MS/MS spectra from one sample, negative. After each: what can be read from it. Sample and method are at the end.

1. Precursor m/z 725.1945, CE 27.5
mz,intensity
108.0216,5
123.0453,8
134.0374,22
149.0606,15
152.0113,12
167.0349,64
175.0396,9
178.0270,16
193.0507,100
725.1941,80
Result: Likely formula C32H38O19 ([M-H]-, ion C32H37O19-). (p = 0.80).
Annotated peaks: 123.0453: C7H7O2-; 134.0374: C8H6O2-•; 149.0606: C9H9O2-; 152.0113: C7H4O4-•; 167.0349: C8H7O4-; 175.0396: C10H7O3-; 178.0270: C9H6O4-•; 193.0507: C10H9O4-; 725.1941: precursor

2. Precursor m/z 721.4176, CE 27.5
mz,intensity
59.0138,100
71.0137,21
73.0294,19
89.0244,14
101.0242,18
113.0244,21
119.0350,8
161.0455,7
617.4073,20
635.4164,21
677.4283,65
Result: Likely formula C39H62O12 ([M-H]-, ion C39H61O12-). (p = 0.86).
Annotated peaks: 59.0138: C2H3O2-; 71.0137: C3H3O2-; 73.0294: C3H5O2-; 89.0244: C3H5O3-; 101.0242: C4H5O3-; 113.0244: C5H5O3-; 119.0350: C4H7O4-; 161.0455: C6H9O5-; 617.4073: C36H57O8-; 635.4164: C36H59O9- (C3H2O3 lost); 677.4283: C38H61O10- (CO2 lost)

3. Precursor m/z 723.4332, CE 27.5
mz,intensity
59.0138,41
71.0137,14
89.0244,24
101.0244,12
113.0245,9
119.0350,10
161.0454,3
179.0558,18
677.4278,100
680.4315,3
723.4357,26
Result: Tentative composition C39H63O12-. (p = 0.79).
Annotated peaks: 59.0138: C2H3O2-; 71.0137: C3H3O2-; 89.0244: C3H5O3-; 101.0244: C4H5O3-; 113.0245: C5H5O3-; 119.0350: C4H7O4-; 179.0558: C6H11O6-; 677.4278: C38H61O10- (CH2O2 lost); 723.4357: precursor

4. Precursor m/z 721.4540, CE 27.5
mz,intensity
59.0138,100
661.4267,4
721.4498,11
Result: Tentative composition C40H65O11-. (p = 0.73).
Annotated peaks: 59.0138: C2H3O2-; 721.4498: precursor

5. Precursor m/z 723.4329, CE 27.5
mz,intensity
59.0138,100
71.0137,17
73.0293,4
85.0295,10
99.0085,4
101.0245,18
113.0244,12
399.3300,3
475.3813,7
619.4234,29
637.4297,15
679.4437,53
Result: Tentative composition C39H63O12-. (p = 0.90).
Annotated peaks: 59.0138: C2H3O2-; 71.0137: C3H3O2-; 73.0293: C3H5O2-; 85.0295: C4H5O2-; 101.0245: C4H5O3-; 113.0244: C5H5O3-; 475.3813: C30H51O4-; 619.4234: C36H59O8-; 679.4437: C38H63O10- (CO2 lost)

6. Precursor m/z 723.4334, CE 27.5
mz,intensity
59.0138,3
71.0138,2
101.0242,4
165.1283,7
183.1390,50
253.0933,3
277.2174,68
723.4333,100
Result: Tentative composition C39H63O12-. (p = 0.50).
Annotated peaks: 59.0138: C2H3O2-; 101.0242: C4H5O3-; 165.1283: C11H17O-; 183.1390: C11H19O2-; 277.2174: C18H29O2-; 723.4333: precursor

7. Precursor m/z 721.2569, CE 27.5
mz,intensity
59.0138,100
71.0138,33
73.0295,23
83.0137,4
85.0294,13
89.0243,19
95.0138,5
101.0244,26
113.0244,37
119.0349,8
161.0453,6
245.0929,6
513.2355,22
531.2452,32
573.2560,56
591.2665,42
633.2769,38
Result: Formula candidates: C31H45O19- 0.90. Under C31H45O19-: fragment formulas: 633.2769 C29H45O15-, 591.2665 C27H43O14-, 573.2560 C27H41O13-, 531.2452 C25H39O12-, 513.2355 C25H37O11-, 161.0453 C6H9O5-, 119.0349 C4H7O4-, 113.0244 C5H5O3-, 101.0244 C4H5O3-, 95.0138 C5H3O2-, 89.0243 C3H5O3-, 85.0294 C4H5O2-, 83.0137 C4H3O2-, 73.0295 C3H5O2-, 71.0138 C3H3O2-, 59.0138 C2H3O2-.

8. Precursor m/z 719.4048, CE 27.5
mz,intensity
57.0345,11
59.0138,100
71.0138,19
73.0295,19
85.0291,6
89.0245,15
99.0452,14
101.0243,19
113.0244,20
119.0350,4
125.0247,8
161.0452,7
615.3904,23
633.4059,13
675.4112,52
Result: Likely formula C39H60O12 ([M-H]-, ion C39H59O12-). (p = 0.82).
Annotated peaks: 57.0345: C3H5O-; 59.0138: C2H3O2-; 71.0138: C3H3O2-; 73.0295: C3H5O2-; 85.0291: C4H5O2-; 89.0245: C3H5O3-; 99.0452: C5H7O2-; 101.0243: C4H5O3-; 113.0244: C5H5O3-; 125.0247: C6H5O3-; 161.0452: C6H9O5-; 615.3904: C36H55O8-; 675.4112: C38H59O10- (CO2 lost)

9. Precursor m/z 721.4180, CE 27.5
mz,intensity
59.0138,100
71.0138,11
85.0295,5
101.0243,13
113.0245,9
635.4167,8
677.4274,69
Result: Likely formula C39H62O12 ([M-H]-, ion C39H61O12-). (p = 0.86).
Annotated peaks: 59.0138: C2H3O2-; 71.0138: C3H3O2-; 85.0295: C4H5O2-; 101.0243: C4H5O3-; 113.0245: C5H5O3-; 635.4167: C36H59O9- (C3H2O3 lost); 677.4274: C38H61O10- (CO2 lost)

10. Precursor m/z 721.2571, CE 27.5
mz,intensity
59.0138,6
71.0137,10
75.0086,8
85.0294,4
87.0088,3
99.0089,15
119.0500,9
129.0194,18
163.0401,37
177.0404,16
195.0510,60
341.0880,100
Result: Formula candidates: C31H45O19- 0.81. Under C31H45O19-: main product ions: 341.0880 C15H17O9-, 195.0510 C6H11O7-, 177.0404 C6H9O6-, 163.0401 C9H7O3-, 129.0194 C5H5O4-, 119.0500 C8H7O-, 99.0089 C4H3O3-, 85.0294 C4H5O2-, 75.0086 C2H3O3-, 71.0137 C3H3O2-, 59.0138 C2H3O2-.

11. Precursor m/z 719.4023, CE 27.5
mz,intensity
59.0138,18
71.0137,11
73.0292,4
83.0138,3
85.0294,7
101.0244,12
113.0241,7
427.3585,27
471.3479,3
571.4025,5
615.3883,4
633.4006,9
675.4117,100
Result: Likely formula C39H60O12 ([M-H]-, ion C39H59O12-). (p = 0.79).
Annotated peaks: 59.0138: C2H3O2-; 71.0137: C3H3O2-; 85.0294: C4H5O2-; 101.0244: C4H5O3-; 113.0241: C5H5O3-; 427.3585: C29H47O2-; 571.4025: C35H55O6-; 633.4006: C36H57O9- (C3H2O3 lost); 675.4117: C38H59O10- (CO2 lost)

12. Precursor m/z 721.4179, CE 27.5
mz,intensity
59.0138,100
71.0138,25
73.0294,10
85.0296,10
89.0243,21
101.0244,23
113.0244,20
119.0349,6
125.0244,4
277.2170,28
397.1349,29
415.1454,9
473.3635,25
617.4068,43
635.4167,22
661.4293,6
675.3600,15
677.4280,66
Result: Likely formula C39H62O12 ([M-H]-, ion C39H61O12-). (p = 0.83).
Annotated peaks: 59.0138: C2H3O2-; 71.0138: C3H3O2-; 73.0294: C3H5O2-; 85.0296: C4H5O2-; 89.0243: C3H5O3-; 101.0244: C4H5O3-; 113.0244: C5H5O3-; 119.0349: C4H7O4-; 125.0244: C6H5O3-; 277.2170: C18H29O2-; 397.1349: C15H25O12-; 473.3635: C30H49O4-; 617.4068: C36H57O8-; 635.4167: C36H59O9- (C3H2O3 lost); 677.4280: C38H61O10- (CO2 lost)

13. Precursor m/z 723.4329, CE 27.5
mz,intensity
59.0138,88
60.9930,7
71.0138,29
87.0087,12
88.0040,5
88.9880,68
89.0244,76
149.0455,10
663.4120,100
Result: Tentative composition C39H63O12-. (p = 0.86).
Annotated peaks: 59.0138: C2H3O2-; 60.9930: CHO3-; 71.0138: C3H3O2-; 87.0087: C3H3O3-; 88.9880: C2HO4-; 89.0244: C3H5O3-; 149.0455: C5H9O5-; 663.4120: C37H59O10- (C2H4O2 lost)

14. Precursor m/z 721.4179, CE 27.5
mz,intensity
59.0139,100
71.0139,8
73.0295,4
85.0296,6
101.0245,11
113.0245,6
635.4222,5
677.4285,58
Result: Likely formula C39H62O12 ([M-H]-, ion C39H61O12-). (p = 0.86).
Annotated peaks: 59.0139: C2H3O2-; 71.0139: C3H3O2-; 85.0296: C4H5O2-; 101.0245: C4H5O3-; 113.0245: C5H5O3-; 677.4285: C38H61O10- (CO2 lost)

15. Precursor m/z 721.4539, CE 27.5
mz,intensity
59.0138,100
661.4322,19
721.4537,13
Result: Tentative composition C40H65O11-. (p = 0.83).
Annotated peaks: 59.0138: C2H3O2-; 661.4322: C38H61O9- (C2H4O2 lost); 721.4537: precursor

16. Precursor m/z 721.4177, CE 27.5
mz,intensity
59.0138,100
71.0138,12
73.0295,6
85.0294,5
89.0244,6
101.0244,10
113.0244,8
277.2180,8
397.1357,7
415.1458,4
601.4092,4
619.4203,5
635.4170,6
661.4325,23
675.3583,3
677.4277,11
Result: Likely formula C39H62O12 ([M-H]-, ion C39H61O12-). (p = 0.83).
Annotated peaks: 59.0138: C2H3O2-; 71.0138: C3H3O2-; 73.0295: C3H5O2-; 85.0294: C4H5O2-; 89.0244: C3H5O3-; 101.0244: C4H5O3-; 113.0244: C5H5O3-; 277.2180: C18H29O2-; 397.1357: C15H25O12-; 635.4170: C36H59O9- (C3H2O3 lost); 677.4277: C38H61O10- (CO2 lost)

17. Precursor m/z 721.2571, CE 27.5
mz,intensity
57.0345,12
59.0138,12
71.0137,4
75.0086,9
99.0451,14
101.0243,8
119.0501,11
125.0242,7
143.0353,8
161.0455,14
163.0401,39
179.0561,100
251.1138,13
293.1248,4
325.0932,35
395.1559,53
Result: Formula candidates: C31H45O19- 0.82. Under C31H45O19-: fragment formulas: 395.1559 C16H27O11-, 325.0932 C15H17O8-, 293.1248 C12H21O8-, 251.1138 C10H19O7-, 179.0561 C6H11O6-, 163.0401 C9H7O3-, 161.0455 C6H9O5-, 143.0353 C6H7O4-, 125.0242 C6H5O3-, 119.0501 C8H7O-, 101.0243 C4H5O3-, 99.0451 C5H7O2-, 75.0086 C2H3O3-, 59.0138 C2H3O2-, 57.0345 C3H5O-.

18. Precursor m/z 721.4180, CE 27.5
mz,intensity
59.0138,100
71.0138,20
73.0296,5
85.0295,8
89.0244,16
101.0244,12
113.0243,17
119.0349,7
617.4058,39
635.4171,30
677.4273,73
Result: Likely formula C39H62O12 ([M-H]-, ion C39H61O12-). (p = 0.86).
Annotated peaks: 59.0138: C2H3O2-; 71.0138: C3H3O2-; 73.0296: C3H5O2-; 85.0295: C4H5O2-; 89.0244: C3H5O3-; 101.0244: C4H5O3-; 113.0243: C5H5O3-; 119.0349: C4H7O4-; 617.4058: C36H57O8-; 635.4171: C36H59O9- (C3H2O3 lost); 677.4273: C38H61O10- (CO2 lost)

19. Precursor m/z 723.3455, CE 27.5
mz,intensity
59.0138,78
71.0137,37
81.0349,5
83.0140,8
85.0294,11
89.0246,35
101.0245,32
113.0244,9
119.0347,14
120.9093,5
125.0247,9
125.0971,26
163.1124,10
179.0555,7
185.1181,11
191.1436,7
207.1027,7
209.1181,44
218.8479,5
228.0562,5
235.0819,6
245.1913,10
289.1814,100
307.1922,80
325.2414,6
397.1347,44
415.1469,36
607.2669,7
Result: Tentative composition C33H55O17-. (p = 0.81).
Annotated peaks: 59.0138: C2H3O2-; 71.0137: C3H3O2-; 81.0349: C5H5O-; 83.0140: C4H3O2-; 85.0294: C4H5O2-; 89.0246: C3H5O3-; 101.0245: C4H5O3-; 113.0244: C5H5O3-; 119.0347: C4H7O4-; 125.0247: C6H5O3-; 125.0971: C8H13O-; 163.1124: C11H15O-; 179.0555: C6H11O6-; 185.1181: C10H17O3-; 191.1436: C13H19O-; 207.1027: C12H15O3-; 209.1181: C12H17O3-; 235.0819: C9H15O7-; 245.1913: C17H25O-; 289.1814: C18H25O3-; 307.1922: C18H27O4-; 397.1347: C15H25O12-; 415.1469: C15H27O13-

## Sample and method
Organism listed for the study: Astragalus membranaceus
MS platform: Q Exactive
Data set: Reference metabolome of Astragalus membranaceus, several tissues, redundant spectra removed
